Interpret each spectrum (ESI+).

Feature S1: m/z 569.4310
444.347 = 100 C28H46NO3+,
70.066 = 38 C4H8N+,
72.045 = 11 C3H6NO+,
126.092 = 7 C7H12NO+,
426.336 = 7 C28H44NO2+,
569.433 = 6 C35H57N2O4+ precursor,
531.610 = 5,
107.085 = 4 C8H11+
Result: Tentative composition C35H57N2O4+. Elutes at 6.1 min.

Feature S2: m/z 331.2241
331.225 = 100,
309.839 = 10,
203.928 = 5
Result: Composition C19H32NaO3+; not identified further. This ion alone may not settle the call. Elutes at 6.2 min.

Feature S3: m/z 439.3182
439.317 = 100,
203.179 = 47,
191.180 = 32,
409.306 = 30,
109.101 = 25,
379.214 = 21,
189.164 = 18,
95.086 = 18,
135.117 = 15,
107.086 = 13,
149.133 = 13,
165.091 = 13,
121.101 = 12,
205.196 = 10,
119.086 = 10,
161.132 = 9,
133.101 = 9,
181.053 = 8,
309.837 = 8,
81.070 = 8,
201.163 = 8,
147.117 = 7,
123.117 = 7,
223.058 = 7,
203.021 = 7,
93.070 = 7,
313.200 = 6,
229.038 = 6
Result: Fragments with one fitting formula: 161.132 C12H17+, 149.133 C11H17+, 147.117 C11H15+, 135.117 C10H15+, 133.101 C10H13+, 123.117 C9H15+, 121.101 C9H13+, 119.086 C9H11+, 109.101 C8H13+, 107.086 C8H11+, 95.086 C7H11+, 93.070 C7H9+, 81.070 C6H9+. Elutes at 6.4 min.

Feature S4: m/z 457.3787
457.381 = 100 C29H49N2O2+ precursor,
84.081 = 82 C5H10N+,
384.326 = 74 C26H42NO+ (loss of C3H7NO),
401.353 = 69 C26H45N2O+ (loss of C3H4O),
86.097 = 42 C5H12N+,
115.964 = 17,
82.066 = 15 C5H8N+,
81.070 = 12 C6H9+,
173.022 = 12,
109.101 = 10 C8H13+,
95.086 = 9 C7H11+,
174.024 = 9,
328.262 = 9,
67.055 = 9 C5H7+,
110.060 = 8 C6H8NO+,
142.123 = 8 C8H16NO+,
251.175 = 7 C14H23N2O2+,
178.123 = 7 C11H16NO+,
122.061 = 6,
300.270 = 6 C21H34N+,
69.071 = 5 C5H9+,
96.045 = 5 C5H6NO+
Result: Tentative composition C29H49N2O2+. Elutes at 6.7 min.

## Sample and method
Sample origin: Homo sapiens
MS platform: Q Exactive
Extract: methanol-water (1:1)
Method: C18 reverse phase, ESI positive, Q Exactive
Material: feces
Clinical group: rheumatoid arthritis
Treatment: anti-inflammatory diet
Time: visit T1
Project: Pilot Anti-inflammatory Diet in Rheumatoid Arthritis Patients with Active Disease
